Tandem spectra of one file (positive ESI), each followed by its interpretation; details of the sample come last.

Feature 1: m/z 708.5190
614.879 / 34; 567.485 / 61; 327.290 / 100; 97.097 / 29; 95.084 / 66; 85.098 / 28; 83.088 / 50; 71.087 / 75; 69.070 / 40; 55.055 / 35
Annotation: Small ions: 71.087 C5H11+, 69.070 C5H9+, 55.055 C4H7+. Tentative formulas, best first: C37H75NO9P+ (56% of fragment height). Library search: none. Elutes at 2029 s.

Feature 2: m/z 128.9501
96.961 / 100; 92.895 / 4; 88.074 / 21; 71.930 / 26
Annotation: Ion formula probably C2H3Cl2O2+. Elutes at 2137 s.

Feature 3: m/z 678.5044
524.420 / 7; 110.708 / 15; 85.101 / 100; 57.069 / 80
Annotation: The ion is C36H73NO8P+. Likely class: Glycerophospholipids. This scan alone may not settle the call. Elutes at 1800 s.
Peak assignments: m/z 85.101 C6H13+; m/z 57.069 C4H9+

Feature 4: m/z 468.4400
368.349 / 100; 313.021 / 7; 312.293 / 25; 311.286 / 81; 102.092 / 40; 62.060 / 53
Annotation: Ion formula probably C29H58NO3+. This scan alone may not settle the call. Elutes at 1967 s.
Peak assignments: m/z 368.349 C23H46NO2+ (loss of C6H12O); m/z 312.293 C19H38NO2+ (loss of C10H20O); m/z 102.092 C5H12NO+; m/z 62.060 C2H8NO+

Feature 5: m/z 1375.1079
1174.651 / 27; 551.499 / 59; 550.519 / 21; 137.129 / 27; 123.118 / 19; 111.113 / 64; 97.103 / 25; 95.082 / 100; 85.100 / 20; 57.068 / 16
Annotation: Small ions: 123.118 C9H15+, 97.103 C7H13+, 85.100 C6H13+, 57.068 C4H9+. No confident formula. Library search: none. Elutes at 2033 s.

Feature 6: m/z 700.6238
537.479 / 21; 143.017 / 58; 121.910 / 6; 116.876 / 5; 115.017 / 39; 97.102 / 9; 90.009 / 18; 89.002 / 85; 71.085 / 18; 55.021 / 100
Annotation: Small ions: 97.102 C7H13+, 71.085 C5H11+. No confident formula. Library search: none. Elutes at 2028 s.

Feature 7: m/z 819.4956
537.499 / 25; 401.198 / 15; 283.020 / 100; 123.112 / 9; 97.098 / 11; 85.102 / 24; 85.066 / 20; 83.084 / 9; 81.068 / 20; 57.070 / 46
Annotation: Tentatively the lipid PI 31:0 (C40H77O13P, [M+Na]+). Another ion of the same compound would help confirm this. Elutes at 2040 s.
Peak assignments: m/z 85.102 C6H13+; m/z 85.066 C5H9O+; m/z 83.084 C6H11+; m/z 57.070 C4H9+

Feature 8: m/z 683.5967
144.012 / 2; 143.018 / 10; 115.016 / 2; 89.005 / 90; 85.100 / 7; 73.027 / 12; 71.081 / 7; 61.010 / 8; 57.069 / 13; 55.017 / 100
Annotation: Small ions: 85.100 C6H13+, 73.027 C3H5O2+, 57.069 C4H9+, 55.017 C3H3O+. No confident formula. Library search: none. Elutes at 1729 s.

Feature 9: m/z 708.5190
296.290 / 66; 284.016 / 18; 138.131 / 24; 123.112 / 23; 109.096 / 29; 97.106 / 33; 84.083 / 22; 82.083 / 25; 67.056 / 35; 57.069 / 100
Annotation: Ion formula probably C37H75NO9P+. Some main peaks are unassigned, so the spectrum may be mixed. Elutes at 1743 s.

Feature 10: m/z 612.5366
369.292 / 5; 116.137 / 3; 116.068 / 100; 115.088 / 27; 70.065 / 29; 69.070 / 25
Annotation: Small ions: 115.088 C5H11N2O+, 70.065 C4H8N+, 69.070 C5H9+. No confident formula. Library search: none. Elutes at 1810 s.

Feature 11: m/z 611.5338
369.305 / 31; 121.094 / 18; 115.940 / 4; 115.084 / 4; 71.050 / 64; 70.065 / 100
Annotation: Tentatively NAOrn 15:0/16:0, CCCCCCCCCCCCCCC(=O)OC(CCCCCCCC)CCCCCCC(=O)NC(CCCN)C(=O)O or a related isomer (C36H70N2O5, [M+H]+). This scan alone may not settle the call. Elutes at 1894 s.
Peak assignments: m/z 71.050 C4H7O+; m/z 70.065 C4H8N+

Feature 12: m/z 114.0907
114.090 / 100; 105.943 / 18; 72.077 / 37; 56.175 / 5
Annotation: The ion is C6H12NO+. This scan alone may not settle the call. Elutes at 2051 s.

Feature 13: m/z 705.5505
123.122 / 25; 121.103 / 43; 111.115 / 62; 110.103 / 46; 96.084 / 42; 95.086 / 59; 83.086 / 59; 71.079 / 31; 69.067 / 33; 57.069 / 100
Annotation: Small ions: 121.103 C9H13+, 111.115 C8H15+, 83.086 C6H11+, 57.069 C4H9+. No confident formula. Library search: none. Elutes at 1743 s.

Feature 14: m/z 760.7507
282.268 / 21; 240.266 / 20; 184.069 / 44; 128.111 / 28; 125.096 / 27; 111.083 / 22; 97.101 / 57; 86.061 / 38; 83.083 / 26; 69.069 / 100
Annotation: Small ions: 97.101 C7H13+, 86.061 C4H8NO+, 69.069 C5H9+. No confident formula. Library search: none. Elutes at 1740 s.

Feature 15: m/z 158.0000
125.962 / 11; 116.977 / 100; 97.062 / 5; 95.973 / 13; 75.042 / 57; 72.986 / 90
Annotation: Likely inorganic or metal-containing ion. Elutes at 2377 s.

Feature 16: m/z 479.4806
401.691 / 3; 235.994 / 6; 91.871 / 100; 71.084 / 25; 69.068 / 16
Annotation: Small ions: 71.084 C5H11+, 69.068 C5H9+. No confident formula. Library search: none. Elutes at 2179 s.

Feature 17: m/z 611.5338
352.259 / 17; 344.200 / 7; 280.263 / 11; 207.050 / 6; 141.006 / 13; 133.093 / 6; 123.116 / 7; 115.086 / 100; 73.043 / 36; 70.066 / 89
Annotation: Ion formula probably C36H71N2O5+. Elutes at 1780 s.
Peak assignments: m/z 280.263 C18H34NO+; m/z 123.116 C9H15+; m/z 115.086 C5H11N2O+; m/z 70.066 C4H8N+

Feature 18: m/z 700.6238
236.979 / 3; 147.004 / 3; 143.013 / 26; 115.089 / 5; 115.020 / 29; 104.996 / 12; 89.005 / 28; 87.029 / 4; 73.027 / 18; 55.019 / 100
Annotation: Small ions: 73.027 C3H5O2+, 55.019 C3H3O+. No confident formula. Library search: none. Elutes at 1774 s.

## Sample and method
Organism or sample type: Streptomyces sp.
Instrument: 6530A Q-TOF LC/MS
Preparation in this study: Bacterial extracts at 300 ng/uL, 2 uL injection, reverse phase C18 LC, positive electrospray ionization on an Agilent 6530A Q-TOF.
Study: Mexican Actinobacterial Isolates
